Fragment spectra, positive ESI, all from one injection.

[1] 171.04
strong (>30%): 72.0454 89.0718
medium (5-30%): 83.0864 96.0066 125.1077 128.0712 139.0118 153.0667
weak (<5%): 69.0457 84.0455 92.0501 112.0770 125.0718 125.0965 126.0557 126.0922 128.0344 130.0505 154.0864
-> Small ions: 72.0454 C3H6NO+. Eluted at 10.6 min.

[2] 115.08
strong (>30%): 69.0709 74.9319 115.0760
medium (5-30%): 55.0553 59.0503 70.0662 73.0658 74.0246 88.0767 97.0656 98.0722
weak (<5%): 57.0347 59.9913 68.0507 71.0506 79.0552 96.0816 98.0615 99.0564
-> Unknown. Eluted at 10.6 min.

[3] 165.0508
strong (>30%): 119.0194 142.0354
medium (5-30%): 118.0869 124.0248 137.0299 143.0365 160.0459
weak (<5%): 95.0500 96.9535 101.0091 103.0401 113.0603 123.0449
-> Probably not a sample metabolite as such: magnesium adduct ion, MgC6H9N2O2+. (p = 0.94). Eluted at 10.6 min.

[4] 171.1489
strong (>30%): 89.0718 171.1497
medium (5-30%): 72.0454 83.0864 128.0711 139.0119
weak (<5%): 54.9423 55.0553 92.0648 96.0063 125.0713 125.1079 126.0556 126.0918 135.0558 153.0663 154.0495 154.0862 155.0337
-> Small ions: 125.1079 C7H13N2+, 89.0718 C3H9N2O+, 83.0864 C6H11+, 72.0454 C3H6NO+. Eluted at 10.6 min.

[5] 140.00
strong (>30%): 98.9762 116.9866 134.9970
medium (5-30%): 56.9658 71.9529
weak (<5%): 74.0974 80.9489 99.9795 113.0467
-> Likely inorganic or metal-containing ion. (p = 0.80). Eluted at 10.7 min.

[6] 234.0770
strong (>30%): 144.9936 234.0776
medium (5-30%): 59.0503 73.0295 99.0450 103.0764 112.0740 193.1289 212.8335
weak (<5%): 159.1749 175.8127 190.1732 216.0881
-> Small ions: 99.0450 C5H7O2+, 73.0295 C3H5O2+. Eluted at 10.8 min.

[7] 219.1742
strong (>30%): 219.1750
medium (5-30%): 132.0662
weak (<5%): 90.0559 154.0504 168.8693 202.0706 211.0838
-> Not annotated. Eluted at 10.8 min.

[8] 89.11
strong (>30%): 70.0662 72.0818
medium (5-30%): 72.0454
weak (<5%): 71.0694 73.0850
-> Small ions: 72.0818 C4H10N+. Eluted at 10.8 min.

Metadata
Sample origin: Sphingomonas_sp
MS platform: Q Exactive
Preparation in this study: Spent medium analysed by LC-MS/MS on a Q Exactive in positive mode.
Method: Q Exactive, positive mode, LC-MS/MS
Material: spent medium
Treatment: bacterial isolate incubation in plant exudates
Strain: URHD0057
Project: Avena isolates exudates uptake
MassIVE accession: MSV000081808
